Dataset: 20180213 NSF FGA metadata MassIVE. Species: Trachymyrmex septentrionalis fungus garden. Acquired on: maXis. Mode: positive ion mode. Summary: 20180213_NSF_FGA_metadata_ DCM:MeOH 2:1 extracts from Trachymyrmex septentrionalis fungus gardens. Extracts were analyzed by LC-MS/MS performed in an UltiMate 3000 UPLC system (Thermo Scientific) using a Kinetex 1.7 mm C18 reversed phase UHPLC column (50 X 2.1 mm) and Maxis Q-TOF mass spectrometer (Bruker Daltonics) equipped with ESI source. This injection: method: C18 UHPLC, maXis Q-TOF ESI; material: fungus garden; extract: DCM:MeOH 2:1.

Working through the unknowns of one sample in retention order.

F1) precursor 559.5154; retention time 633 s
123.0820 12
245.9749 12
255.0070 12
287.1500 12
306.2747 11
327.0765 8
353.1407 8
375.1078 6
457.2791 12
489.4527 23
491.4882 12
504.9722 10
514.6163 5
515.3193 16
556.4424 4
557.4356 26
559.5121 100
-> Ion formula probably C34H68N2NaO2+. This ion alone may not settle the call.

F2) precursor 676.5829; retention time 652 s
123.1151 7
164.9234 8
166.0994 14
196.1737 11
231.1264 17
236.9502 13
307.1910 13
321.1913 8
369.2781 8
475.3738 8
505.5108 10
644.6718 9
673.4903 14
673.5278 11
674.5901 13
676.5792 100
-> Composition C40H79NNaO5+; not identified further. This ion alone may not settle the call.

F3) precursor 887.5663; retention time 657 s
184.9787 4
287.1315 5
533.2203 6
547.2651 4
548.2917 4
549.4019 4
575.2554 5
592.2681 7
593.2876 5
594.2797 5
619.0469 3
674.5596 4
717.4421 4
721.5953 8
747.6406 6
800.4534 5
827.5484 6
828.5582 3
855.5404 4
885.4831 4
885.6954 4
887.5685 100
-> Neutral losses: CH4O to 855.5404, C2H4O2 to 827.5484. No confident formula. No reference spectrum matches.

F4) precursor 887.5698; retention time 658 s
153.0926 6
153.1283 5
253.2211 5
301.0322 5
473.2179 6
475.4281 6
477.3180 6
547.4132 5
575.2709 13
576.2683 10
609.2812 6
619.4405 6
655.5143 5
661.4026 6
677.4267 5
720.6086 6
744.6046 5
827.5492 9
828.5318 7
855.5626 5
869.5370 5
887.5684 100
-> Neutral losses: C2H4O2 to 827.5492. Low-mass fragments fit 153.1283 C10H17O+. No confident formula. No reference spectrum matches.

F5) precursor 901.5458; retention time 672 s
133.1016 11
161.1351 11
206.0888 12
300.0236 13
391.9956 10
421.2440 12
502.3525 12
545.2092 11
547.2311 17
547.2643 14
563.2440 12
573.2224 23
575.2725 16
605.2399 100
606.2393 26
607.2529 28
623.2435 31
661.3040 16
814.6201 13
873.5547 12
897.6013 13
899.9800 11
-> Ion formula probably C55H73N4O7+. Confidence 0.57.
Candidates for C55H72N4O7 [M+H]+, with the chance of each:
- 29% C=Cc1c(C)c2cc3nc(c4c5[nH]c(cc6nc(cc1[nH]2)C(C=O)=C6CC)c(C)c5C(=O)C4(O)C(=O)OC)C(CCC(=O)OCC=C(C)CCCC(C)CCCC(C)CCCC(C)C)C3C
- 3% C=CC1=C(C)C2=NC1=CC1=NC(=C(CC)C1=CO)C=c1[nH]c3c(c1C)C(=O)C(O)(C(=O)OC)C=3C1=NC(=C2)C(C)C1CCC(=O)OCC=C(C)CCCC(C)CCCC(C)CCCC(C)C
- 68% not listed
Peaks:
- m/z 133.1016 C10H13+
- m/z 502.3525 C30H48NO5+
- m/z 545.2092 C34H29N2O5+
- m/z 547.2311 C33H31N4O4+
- m/z 547.2643 C33H39O7+
- m/z 573.2224 C37H33O6+
- m/z 575.2725 C33H39N2O7+
- m/z 605.2399 C35H33N4O6+
- m/z 607.2529 C35H35N4O6+
- m/z 623.2435 C35H35N4O7+
- m/z 661.3040 C39H41N4O6+
- m/z 873.5547 C54H73N4O6+ (loss of CO)

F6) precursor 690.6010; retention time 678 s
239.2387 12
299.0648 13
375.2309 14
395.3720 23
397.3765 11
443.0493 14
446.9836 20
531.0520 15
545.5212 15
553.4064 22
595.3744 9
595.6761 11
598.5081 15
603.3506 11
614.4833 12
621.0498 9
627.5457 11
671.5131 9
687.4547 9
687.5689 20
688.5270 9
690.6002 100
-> Ion formula probably C43H80NO5+. This scan alone may not settle the call.

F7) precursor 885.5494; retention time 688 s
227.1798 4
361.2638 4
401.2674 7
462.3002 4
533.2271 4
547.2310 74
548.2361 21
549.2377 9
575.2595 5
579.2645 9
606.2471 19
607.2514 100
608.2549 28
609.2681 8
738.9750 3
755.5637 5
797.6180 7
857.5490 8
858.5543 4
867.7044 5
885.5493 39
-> Ion C55H73N4O6+, likely [M+H]+ of C55H72N4O6; structure open. Confidence 0.87.
Candidates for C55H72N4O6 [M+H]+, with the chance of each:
- 30% C=CC1=C(C)C2=NC1=CC1=NC(=C(CC)C1=CO)C=c1[nH]c3c(c1C)C(=O)C(C(=O)OC)C=3C1=NC(=C2)C(C)C1CCC(=O)OCC=C(C)CCCC(C)CCCC(C)CCCC(C)C
- 7% C=CC1=C(C)C2=NC1=CC1=NC(=CC3=NC4=C(C5=NC(=C2)C(C)C5CCC(=O)OCC=C(C)CCCC(C)CCCC(C)CCCC(C)C)C(O)(C(=O)OC)C(=O)C4=C3C)C(CC)=C1C
- 4% C=CC1=C2C=C3N=C(C=c4[nH]c5c(c4C)C(=O)C(C(=O)OC)C=5C4=NC(=CC(=N2)C1=CO)C(C)C4CCC(=O)OCC=C(C)CCCC(C)CCCC(C)CCCC(C)C)C(CC)=C3C
- 59% not listed
Peaks:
- m/z 547.2310 C33H31N4O4+
- m/z 575.2595 C35H35N4O4+
- m/z 607.2514 C35H35N4O6+
- m/z 609.2681 C35H37N4O6+
- m/z 755.5637 C51H71N4O+
- m/z 885.5493 precursor

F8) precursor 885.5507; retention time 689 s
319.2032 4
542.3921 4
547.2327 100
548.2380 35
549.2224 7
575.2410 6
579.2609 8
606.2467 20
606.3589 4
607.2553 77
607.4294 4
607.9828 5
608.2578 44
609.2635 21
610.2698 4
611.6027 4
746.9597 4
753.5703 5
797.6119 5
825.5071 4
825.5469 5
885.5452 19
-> Ion C55H73N4O6+, likely [M+H]+ of C55H72N4O6; structure open. Confidence 0.86.
Candidates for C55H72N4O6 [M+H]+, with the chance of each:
- 30% C=CC1=C(C)C2=NC1=CC1=NC(=C(CC)C1=CO)C=c1[nH]c3c(c1C)C(=O)C(C(=O)OC)C=3C1=NC(=C2)C(C)C1CCC(=O)OCC=C(C)CCCC(C)CCCC(C)CCCC(C)C
- 7% C=CC1=C(C)C2=NC1=CC1=NC(=CC3=NC4=C(C5=NC(=C2)C(C)C5CCC(=O)OCC=C(C)CCCC(C)CCCC(C)CCCC(C)C)C(O)(C(=O)OC)C(=O)C4=C3C)C(CC)=C1C
- 4% C=CC1=C2C=C3N=C(C=c4[nH]c5c(c4C)C(=O)C(C(=O)OC)C=5C4=NC(=CC(=N2)C1=CO)C(C)C4CCC(=O)OCC=C(C)CCCC(C)CCCC(C)CCCC(C)C)C(CC)=C3C
- 59% not listed
Peaks:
- m/z 547.2327 C33H31N4O4+
- m/z 549.2224 C35H33O6+
- m/z 575.2410 C37H35O6+
- m/z 579.2609 C34H35N4O5+
- m/z 607.2553 C35H35N4O6+
- m/z 753.5703 C53H73N2O+
- m/z 885.5452 precursor

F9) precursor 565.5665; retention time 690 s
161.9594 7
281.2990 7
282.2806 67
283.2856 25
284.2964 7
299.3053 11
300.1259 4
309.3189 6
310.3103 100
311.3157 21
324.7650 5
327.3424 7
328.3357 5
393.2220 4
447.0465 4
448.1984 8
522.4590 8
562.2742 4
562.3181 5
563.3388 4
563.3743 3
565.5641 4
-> Likely N-[2-(hexadecanoylamino)ethyl]octadecanamide, CCCCCCCCCCCCCCCCCC(=O)NCCNC(=O)CCCCCCCCCCCCCCC or a close isomer (C36H72N2O2, [M+H]+). Confidence 0.71.
Candidates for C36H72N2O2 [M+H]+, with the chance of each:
- 71% N-[2-(hexadecanoylamino)ethyl]octadecanamide, CCCCCCCCCCCCCCCCCC(=O)NCCNC(=O)CCCCCCCCCCCCCCC
- 29% not listed
Peaks:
- m/z 282.2806 C18H36NO+
- m/z 284.2964 C18H38NO+
- m/z 299.3053 C18H39N2O+
- m/z 310.3103 C20H40NO+
- m/z 565.5641 precursor

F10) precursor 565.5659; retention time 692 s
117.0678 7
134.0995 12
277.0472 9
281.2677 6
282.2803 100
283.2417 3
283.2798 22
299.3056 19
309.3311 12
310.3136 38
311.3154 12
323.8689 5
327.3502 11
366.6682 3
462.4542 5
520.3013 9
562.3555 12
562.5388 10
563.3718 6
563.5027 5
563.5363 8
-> Ion formula probably C36H73N2O2+. Confidence 0.65.
Candidates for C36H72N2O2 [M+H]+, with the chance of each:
- 30% N-[2-(hexadecanoylamino)ethyl]octadecanamide, CCCCCCCCCCCCCCCCCC(=O)NCCNC(=O)CCCCCCCCCCCCCCC
- 70% not listed
Peaks:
- m/z 282.2803 C18H36NO+
- m/z 299.3056 C18H39N2O+

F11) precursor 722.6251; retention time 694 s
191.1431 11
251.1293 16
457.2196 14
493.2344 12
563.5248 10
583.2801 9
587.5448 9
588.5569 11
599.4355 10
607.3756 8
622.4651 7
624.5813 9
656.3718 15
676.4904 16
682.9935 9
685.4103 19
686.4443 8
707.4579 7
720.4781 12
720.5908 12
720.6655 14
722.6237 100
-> Composition C42H85NNaO6+; not identified further. This ion alone may not settle the call.

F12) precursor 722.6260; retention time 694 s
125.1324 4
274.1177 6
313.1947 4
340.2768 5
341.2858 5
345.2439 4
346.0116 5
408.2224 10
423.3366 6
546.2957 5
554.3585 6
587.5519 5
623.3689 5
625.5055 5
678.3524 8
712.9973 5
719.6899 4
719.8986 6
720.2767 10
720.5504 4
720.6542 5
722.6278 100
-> Composition C42H85NNaO6+; not identified further. This ion alone may not settle the call.

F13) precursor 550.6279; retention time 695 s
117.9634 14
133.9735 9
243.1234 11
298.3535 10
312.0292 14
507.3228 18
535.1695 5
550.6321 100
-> Ion formula probably C38H80N+.

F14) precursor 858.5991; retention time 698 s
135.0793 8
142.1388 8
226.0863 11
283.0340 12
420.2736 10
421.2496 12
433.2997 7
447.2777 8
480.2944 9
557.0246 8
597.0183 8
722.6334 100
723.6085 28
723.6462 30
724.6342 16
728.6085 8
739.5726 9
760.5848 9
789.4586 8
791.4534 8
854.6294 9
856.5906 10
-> A weak lead: PC 42:7;O, C50H86NO9P, [M+H-H2O]+. This scan alone may not settle the call. Confidence 0.66.
Peaks:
- m/z 135.0793 C9H11O+
- m/z 226.0863 C14H12NO2+
- m/z 283.0340 C12H12O6P+
- m/z 420.2736 C24H38NO5+
- m/z 728.6085 C46H83NO3P+

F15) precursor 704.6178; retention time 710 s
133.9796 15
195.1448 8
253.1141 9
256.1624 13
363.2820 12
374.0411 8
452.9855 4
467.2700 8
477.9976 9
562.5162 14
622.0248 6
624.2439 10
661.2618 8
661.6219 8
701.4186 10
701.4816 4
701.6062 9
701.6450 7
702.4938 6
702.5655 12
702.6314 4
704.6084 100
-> Composition C42H83NNaO5+; not identified further. This ion alone may not settle the call.
